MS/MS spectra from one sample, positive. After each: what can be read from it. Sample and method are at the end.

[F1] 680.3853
55.0551:5[C4H7+] 57.0344:9[C3H5O+] 67.0550:23[C5H7+] 69.0706:8[C5H9+] 79.0549:14[C6H7+] 81.0342:65[C5H5O+] 81.0705:27[C6H9+] 83.0498:5[C5H7O+] 83.0862:5[C6H11+] 91.0548:18[C7H7+] 93.0704:22[C7H9+] 95.0496:5[C6H7O+] 95.0860:9[C7H11+] 105.0704:4[C8H9+] 107.0859:12[C8H11+] 119.0858:14[C9H11+] 121.0650:5[C8H9O+] 121.1014:7[C9H13+] 133.1012:4[C10H13+] 137.0961:14[C9H13O+] 147.0804:5[C10H11O+] 149.1325:12[C11H17+] 159.1168:5[C12H15+] 165.0911:14[C10H13O2+] 239.1277:50[C13H19O4+] 269.1747:28[C15H25O4+] 433.2584:100 434.2617:7
Result: Best ion formula, uncertain: C32H58NO14+. Confidence 0.58. Collision energy 27.5.

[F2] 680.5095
55.0552:46[C4H7+] 67.0551:100[C5H7+] 69.0706:27[C5H9+] 79.0549:66[C6H7+] 81.0706:89[C6H9+] 83.0862:19[C6H11+] 91.0549:73[C7H7+] 93.0705:91[C7H9+] 95.0861:57[C7H11+] 105.0703:62[C8H9+] 107.0859:50[C8H11+] 109.1015:27[C8H13+] 117.0702:19[C9H9+] 119.0857:43[C9H11+] 121.1014:35[C9H13+] 131.0857:36[C10H11+] 133.1012:45[C10H13+] 135.1166:28[C10H15+] 145.1014:25[C11H13+] 147.1171:22[C11H15+] 149.1326:23[C11H17+] 159.1169:22[C12H15+] 259.2050:28[C18H27O+] 269.1753:26[C15H25O4+] 333.2426:21[C21H33O3+] 335.2574:23[C21H35O3+] 527.3717:40 627.4592:17
Result: Best ion formula, uncertain: C39H70NO8+. Collision energy 27.5.

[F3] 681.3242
64.9137:1 67.0552:1[C5H7+] 81.0705:2[C6H9+] 85.0291:1[C4H5O2+] 93.0707:1[C7H9+] 95.0498:1[C6H7O+] 97.0651:1[C6H9O+] 105.0705:1[C8H9+] 107.0866:1 109.1013:1[C8H13+] 119.0858:1[C9H11+] 256.2617:1 453.2113:1 469.1911:1 562.6500:1 565.3515:2 681.3251:100[C36H50NaO11+ precursor]
Result: Best ion formula, uncertain: C36H50NaO11+. Confidence 0.70. Collision energy 27.5.

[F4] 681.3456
57.0344:2[C3H5O+] 61.0293:4[C2H5O2+] 67.0552:3[C5H7+] 69.0342:2[C4H5O+] 69.0707:1[C5H9+] 73.0292:3[C3H5O2+] 79.0549:3[C6H7+] 81.0342:3[C5H5O+] 81.0706:4[C6H9+] 83.0864:1[C6H11+] 85.0291:5[C4H5O2+] 91.0396:3[C3H7O3+] 91.0548:3[C7H7+] 93.0704:3[C7H9+] 95.0495:1[C6H7O+] 97.0289:4[C5H5O2+] 99.0447:1[C5H7O2+] 101.0236:1[C4H5O3+] 105.0705:1[C8H9+] 107.0856:1[C8H11+] 127.0392:1[C6H7O3+] 149.1326:1[C11H17+] 193.1224:1[C12H17O2+] 235.1317:1 243.0838:2[C9H16NaO6+] 453.2094:7[C21H34NaO9+] 469.2047:9[C21H34NaO10+] 681.3457:100[C33H54NaO13+ precursor]
Result: Ion C33H54NaO13+, likely [M+Na]+ of C33H54O13; structure open. Confidence 0.79. Collision energy 27.5.

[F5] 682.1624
65.0395:2 79.0186:4 125.0237:3 143.0342:5[C6H7O4+] 153.0184:91[C7H5O4+] 157.0497:9[C7H9O4+] 167.0341:100[C8H7O4+] 237.0398:4[C11H9O6+] 311.0764:2 463.0877:17[C21H19O12+] 481.0983:6[C21H21O13+]
Result: Best ion formula, uncertain: C29H32NO18+. Confidence 0.80. Collision energy 27.5.

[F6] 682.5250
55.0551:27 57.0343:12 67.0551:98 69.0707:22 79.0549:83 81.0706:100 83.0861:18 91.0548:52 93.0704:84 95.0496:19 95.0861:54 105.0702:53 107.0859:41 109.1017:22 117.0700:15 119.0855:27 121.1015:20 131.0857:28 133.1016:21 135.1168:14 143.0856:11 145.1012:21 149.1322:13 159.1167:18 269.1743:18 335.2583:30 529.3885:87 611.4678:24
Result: By mass alone: 159.1167 C12H15+, 149.1322 C11H17+, 145.1012 C11H13+, 143.0856 C11H11+, 135.1168 C10H15+, 133.1016 C10H13+, 131.0857 C10H11+, 121.1015 C9H13+, 119.0855 C9H11+, 117.0700 C9H9+, 109.1017 C8H13+, 107.0859 C8H11+, 105.0702 C8H9+, 95.0861 C7H11+, 95.0496 C6H7O+, 93.0704 C7H9+, 91.0548 C7H7+, 83.0861 C6H11+. Possible markers: 91.0548 (benzyl or tropylium). Collision energy 27.5.

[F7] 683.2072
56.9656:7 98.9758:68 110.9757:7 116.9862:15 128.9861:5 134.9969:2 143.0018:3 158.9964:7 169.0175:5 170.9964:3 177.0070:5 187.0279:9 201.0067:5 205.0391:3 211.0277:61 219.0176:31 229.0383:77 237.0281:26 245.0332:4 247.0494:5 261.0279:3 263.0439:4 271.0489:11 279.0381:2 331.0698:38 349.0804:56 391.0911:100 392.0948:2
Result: Candidate ion formulas, none certain: C24H45O18P2+ (score 0.36, explains 92%). Collision energy 27.5.

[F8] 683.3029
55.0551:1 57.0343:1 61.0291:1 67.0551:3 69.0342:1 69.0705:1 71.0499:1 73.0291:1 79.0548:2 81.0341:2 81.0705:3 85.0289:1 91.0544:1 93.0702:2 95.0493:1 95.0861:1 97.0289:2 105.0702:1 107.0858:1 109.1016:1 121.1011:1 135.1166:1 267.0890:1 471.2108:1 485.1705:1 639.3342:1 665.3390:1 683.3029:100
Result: By mass alone: 135.1166 C10H15+, 121.1011 C9H13+, 109.1016 C8H13+, 107.0858 C8H11+, 105.0702 C8H9+, 97.0289 C5H5O2+, 95.0861 C7H11+, 95.0493 C6H7O+, 93.0702 C7H9+, 91.0544 C7H7+, 85.0289 C4H5O2+, 81.0341 C5H5O+, 79.0548 C6H7+. Possible markers: 91.0544 (benzyl or tropylium). Collision energy 27.5.

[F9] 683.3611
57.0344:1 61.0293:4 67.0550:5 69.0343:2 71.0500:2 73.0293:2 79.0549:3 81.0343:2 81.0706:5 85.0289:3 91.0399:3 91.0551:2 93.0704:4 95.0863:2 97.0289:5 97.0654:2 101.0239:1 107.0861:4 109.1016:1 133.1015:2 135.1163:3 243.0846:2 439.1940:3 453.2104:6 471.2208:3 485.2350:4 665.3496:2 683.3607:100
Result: Mass differences fit H2O to 665.3496. By mass alone: 133.1015 C10H13+, 109.1016 C8H13+, 107.0861 C8H11+, 101.0239 C4H5O3+, 97.0289 C5H5O2+, 93.0704 C7H9+, 85.0289 C4H5O2+. Collision energy 27.5.

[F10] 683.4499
55.0551:1[C4H7+] 67.0551:2[C5H7+] 69.0707:1[C5H9+] 69.0781:4 79.0550:2[C6H7+] 81.0708:2[C6H9+] 91.0551:2[C7H7+] 93.0705:2[C7H9+] 95.0860:1[C7H11+] 105.0702:1[C8H9+] 107.0859:1[C8H11+] 110.1086:1 119.0860:1[C9H11+] 133.1013:1[C10H13+] 143.0065:1 157.0902:1 163.0513:1 184.0734:1[C9H12O4+•] 192.2214:1 196.9164:1 236.0353:1 331.8335:1 333.2040:5[C18H30NaO4+] 373.2327:1 389.2287:4[C21H34NaO5+] 585.3819:1 651.2441:3 683.4497:100[C39H64NaO8+ precursor]
Result: Best ion formula, uncertain: C39H64NaO8+. The call may need more than this one scan. Confidence 0.69. Collision energy 27.5.

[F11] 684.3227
67.0551:9[C5H7+] 81.0705:15[C6H9+] 85.0289:8[C4H5O2+] 91.0539:9[C7H7+] 93.0706:10[C7H9+] 95.0860:28[C7H11+] 105.0703:30[C8H9+] 107.0862:12[C8H11+] 109.1018:9[C8H13+] 119.0858:40[C9H11+] 131.0856:62[C10H11+] 133.1011:29[C10H13+] 135.0807:8[C9H11O+] 137.0963:7[C9H13O+] 145.1012:39[C11H13+] 147.1170:8[C11H15+] 156.0934:14[C12H12+•] 159.0807:22[C11H11O+] 159.1169:17[C12H15+] 171.1168:66[C13H15+] 173.0963:10[C12H13O+] 173.1326:43[C13H17+] 177.0911:21[C11H13O2+] 187.1481:60[C14H19+] 197.1327:10[C15H17+] 215.1431:88[C15H19O+] 233.1536:100[C15H21O2+] 377.1963:17[C21H29O6+]
Result: Best ion formula, uncertain: C33H50NO14+. Confidence 0.83. Collision energy 27.5.

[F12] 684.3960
55.0552:8[C4H7+] 67.0552:26[C5H7+] 69.0708:5[C5H9+] 79.0551:39[C6H7+] 81.0344:5[C5H5O+] 81.0706:20[C6H9+] 83.0499:6[C5H7O+] 91.0548:32[C7H7+] 93.0706:36[C7H9+] 95.0498:13[C6H7O+] 95.0862:17[C7H11+] 105.0704:23[C8H9+] 107.0861:10[C8H11+] 117.0703:5[C9H9+] 119.0860:14[C9H11+] 123.0808:4 129.0703:10[C10H9+] 133.1015:7[C10H13+] 143.0857:7[C11H11+] 145.1014:6[C11H13+] 147.1170:23[C11H15+] 161.1329:7[C12H17+] 171.1170:16[C13H15+] 189.1278:7[C13H17O+] 207.1383:19[C13H19O2+] 281.1751:45[C16H25O4+] 487.3061:100[C29H43O6+ (loss of C6H15NO6)] 488.3076:5
Result: Ion C35H58NO12+, likely [M+NH4]+ of C35H54O12; structure open. Confidence 0.76. Collision energy 27.5.

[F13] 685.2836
67.0552:1[C5H7+] 79.0552:1[C6H7+] 81.0341:1[C5H5O+] 81.0707:1[C6H9+] 85.0293:1[C4H5O2+] 91.0540:1[C7H7+] 91.0588:1 95.0863:1[C7H11+] 107.0861:1[C8H11+] 133.1018:1[C10H13+] 267.0939:1 287.6823:1 327.1628:1 457.1499:1[C24H25O9+] 485.1747:1 685.2833:100[C34H46NaO13+ precursor]
Result: Best ion formula, uncertain: C34H46NaO13+. Confidence 0.85. Collision energy 27.5.

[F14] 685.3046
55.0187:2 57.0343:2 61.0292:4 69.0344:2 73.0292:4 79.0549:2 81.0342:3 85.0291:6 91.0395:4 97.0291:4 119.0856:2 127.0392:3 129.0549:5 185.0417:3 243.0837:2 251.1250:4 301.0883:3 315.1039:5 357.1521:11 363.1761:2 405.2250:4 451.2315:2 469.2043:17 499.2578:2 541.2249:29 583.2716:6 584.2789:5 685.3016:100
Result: By mass alone: 129.0549 C6H9O3+, 127.0392 C6H7O3+, 119.0856 C9H11+, 91.0395 C3H7O3+. Collision energy 27.5.

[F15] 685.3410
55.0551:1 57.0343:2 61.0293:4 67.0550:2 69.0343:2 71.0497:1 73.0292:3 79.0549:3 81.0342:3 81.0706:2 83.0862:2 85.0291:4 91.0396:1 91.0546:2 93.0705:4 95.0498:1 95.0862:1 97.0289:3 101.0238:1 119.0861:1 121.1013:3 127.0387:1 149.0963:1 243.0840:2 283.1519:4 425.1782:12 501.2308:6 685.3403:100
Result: By mass alone: 149.0963 C10H13O+, 127.0387 C6H7O3+, 121.1013 C9H13+, 119.0861 C9H11+, 101.0238 C4H5O3+, 97.0289 C5H5O2+, 93.0705 C7H9+, 91.0546 C7H7+, 91.0396 C3H7O3+, 71.0497 C4H7O+. Possible markers: 91.0546 (benzyl or tropylium). Collision energy 27.5.

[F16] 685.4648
55.0552:1[C4H7+] 67.0552:4[C5H7+] 69.0706:1[C5H9+] 78.0194:1 79.0550:3[C6H7+] 81.0706:5[C6H9+] 91.0550:2[C7H7+] 93.0705:4[C7H9+] 95.0863:2[C7H11+] 105.0707:1[C8H9+] 117.0705:1[C9H9+] 119.0859:2[C9H11+] 121.1012:1[C9H13+] 135.1171:1[C10H15+] 153.1413:1 159.1172:1[C12H15+] 333.2043:2[C18H30NaO4+] 335.2202:5[C18H32NaO4+] 348.3586:1 391.2433:2 635.2481:1 653.2516:1 685.4645:100[C39H66NaO8+ precursor]
Result: Best ion formula, uncertain: C39H66NaO8+. Confidence 0.69. Collision energy 27.5.

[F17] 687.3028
67.0550:5[C5H7+] 79.0551:3 81.0705:4 91.0549:4[C7H7+] 105.0703:4[C8H9+] 209.1074:4 223.1234:6[C15H15N2+] 224.1303:4 225.1385:3 237.1385:11[C16H17N2+] 238.1462:7 239.1537:4[C16H19N2+] 265.1333:8[C17H17N2O+] 266.1419:3 267.1497:4[C17H19N2O+] 275.2003:3 315.1332:4 325.1550:7[C19H21N2O3+] 497.2534:3 525.2483:5 589.4822:3 595.2534:11 609.2731:9 627.2812:23[C35H39N4O7+ (loss of C2H4O2)] 637.2633:5 655.2759:100[C36H39N4O8+ (loss of CH4O)] 656.2789:9 687.2958:5[C37H43N4O9+ precursor]
Result: Ion C37H43N4O9+, likely [M+H]+ of C37H42N4O9; structure open. Confidence 0.82. Collision energy 27.5.

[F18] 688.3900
55.0551:17[C4H7+] 67.0551:35[C5H7+] 69.0707:12[C5H9+] 79.0549:49[C6H7+] 81.0342:52[C5H5O+] 81.0705:37[C6H9+] 83.0498:18[C5H7O+] 83.0862:18[C6H11+] 85.0290:13[C4H5O2+] 91.0548:52[C7H7+] 93.0704:51[C7H9+] 95.0496:28[C6H7O+] 95.0860:19[C7H11+] 105.0703:38[C8H9+] 107.0859:13[C8H11+] 119.0859:27[C9H11+] 129.0699:14[C10H9+] 133.1011:16[C10H13+] 147.1168:33[C11H15+] 171.1170:15[C13H15+] 193.1223:29[C12H17O2+] 207.1380:20[C13H19O2+] 211.1329:36[C12H19O3+] 267.1592:35[C15H23O4+] 281.1747:58[C16H25O4+] 285.1694:35[C15H25O5+] 473.2897:100 491.3003:76[C28H43O7+ (loss of C6H15NO6)]
Result: Ion C34H58NO13+, likely [M+NH4]+ of C34H54O13; structure open. Confidence 0.88. Collision energy 27.5.

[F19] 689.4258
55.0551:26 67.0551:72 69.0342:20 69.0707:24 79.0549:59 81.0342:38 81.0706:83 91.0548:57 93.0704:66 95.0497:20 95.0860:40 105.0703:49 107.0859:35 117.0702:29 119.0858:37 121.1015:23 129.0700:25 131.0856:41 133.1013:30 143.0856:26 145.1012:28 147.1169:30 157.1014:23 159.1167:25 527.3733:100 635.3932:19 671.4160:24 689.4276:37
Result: Mass differences fit H2O to 671.4160, 3 H2O to 635.3932, C6H10O5 to 527.3733. By mass alone: 159.1167 C12H15+, 157.1014 C12H13+, 147.1169 C11H15+, 145.1012 C11H13+, 143.0856 C11H11+, 133.1013 C10H13+, 131.0856 C10H11+, 129.0700 C10H9+, 121.1015 C9H13+, 119.0858 C9H11+, 117.0702 C9H9+, 107.0859 C8H11+, 105.0703 C8H9+, 95.0860 C7H11+, 95.0497 C6H7O+, 93.0704 C7H9+, 91.0548 C7H7+. Possible markers: 91.0548 (benzyl or tropylium). Collision energy 27.5.

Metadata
Source given for the study: Bergenia purpurascens
MS platform: Q Exactive
Dataset: Reference metabolome of Bergenia purpurascens, several tissues, redundant spectra removed
